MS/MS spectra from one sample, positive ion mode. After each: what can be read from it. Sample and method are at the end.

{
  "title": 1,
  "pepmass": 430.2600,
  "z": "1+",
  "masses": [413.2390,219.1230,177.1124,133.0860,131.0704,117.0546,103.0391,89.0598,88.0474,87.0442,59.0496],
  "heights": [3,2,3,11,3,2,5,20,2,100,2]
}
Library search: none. Tentative formulas, best first: C25H36NO5+ 0.50. Fragments with one fitting formula: 89.0598 C4H9O2+, 87.0442 C4H7O2+. Commonly read as 89.0598 (polyethylene glycol unit), though other structures fit. Retention 2.4 min.

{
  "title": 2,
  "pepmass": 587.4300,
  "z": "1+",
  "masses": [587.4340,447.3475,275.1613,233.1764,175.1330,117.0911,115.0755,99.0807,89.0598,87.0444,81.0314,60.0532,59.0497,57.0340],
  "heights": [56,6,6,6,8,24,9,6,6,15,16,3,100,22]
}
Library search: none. No formula scored well. Fragments with one fitting formula: 117.0911 C6H13O2+, 115.0755 C6H11O2+, 99.0807 C6H11O+, 89.0598 C4H9O2+, 87.0444 C4H7O2+, 59.0497 C3H7O+, 57.0340 C3H5O+. Retention 7.3 min.

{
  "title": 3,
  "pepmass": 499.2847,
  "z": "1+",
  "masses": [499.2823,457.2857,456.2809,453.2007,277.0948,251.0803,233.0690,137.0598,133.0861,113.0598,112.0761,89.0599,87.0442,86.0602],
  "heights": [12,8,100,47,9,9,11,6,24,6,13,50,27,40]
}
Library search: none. No formula scored well. Mass differences fit HNCO to 456.2809. Fragments with one fitting formula: 133.0861 C6H13O3+, 113.0598 C6H9O2+, 112.0761 C6H10NO+, 89.0599 C4H9O2+, 87.0442 C4H7O2+, 86.0602 C4H8NO+. Commonly read as 133.0861 (polyethylene glycol unit), 89.0599 (polyethylene glycol unit), though other structures fit. Retention 2.1 min.

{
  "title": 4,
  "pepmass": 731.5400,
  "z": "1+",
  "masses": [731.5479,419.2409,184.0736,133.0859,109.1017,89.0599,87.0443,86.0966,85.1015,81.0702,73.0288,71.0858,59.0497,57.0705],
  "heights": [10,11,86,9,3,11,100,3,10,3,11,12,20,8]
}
Best ion formula, uncertain: C40H77NO8P+. What was isolated is the M+1 isotope of that ion. (p = 0.62). Retention 7.4 min.

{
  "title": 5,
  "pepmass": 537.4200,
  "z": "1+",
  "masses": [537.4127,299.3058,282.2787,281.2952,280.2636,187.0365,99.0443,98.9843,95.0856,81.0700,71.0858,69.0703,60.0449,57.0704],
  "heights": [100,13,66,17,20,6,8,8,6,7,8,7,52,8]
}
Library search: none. No formula scored well. Fragments with one fitting formula: 99.0443 C5H7O2+, 95.0856 C7H11+, 81.0700 C6H9+, 71.0858 C5H11+, 69.0703 C5H9+, 60.0449 C2H6NO+, 57.0704 C4H9+. Retention 6.6 min.

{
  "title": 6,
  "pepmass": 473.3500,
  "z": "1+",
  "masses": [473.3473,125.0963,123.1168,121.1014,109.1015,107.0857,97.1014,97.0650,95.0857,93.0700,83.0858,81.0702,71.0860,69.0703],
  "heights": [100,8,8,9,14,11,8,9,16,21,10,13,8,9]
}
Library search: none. No formula scored well. Fragments with one fitting formula: 123.1168 C9H15+, 109.1015 C8H13+, 107.0857 C8H11+, 97.1014 C7H13+, 97.0650 C6H9O+, 95.0857 C7H11+, 93.0700 C7H9+, 83.0858 C6H11+, 81.0702 C6H9+, 71.0860 C5H11+, 69.0703 C5H9+. Retention 5.2 min.

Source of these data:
Source: Homo sapiens
MS platform: Q Exactive
This injection: material: nasal cavity; method: C18 positive ESI, Q Exactive; extract: ethanol-water (9:1); clinical group: healthy
Project: Amerindians UrbanizationGradient
Tags: feces, urine, skin, urban
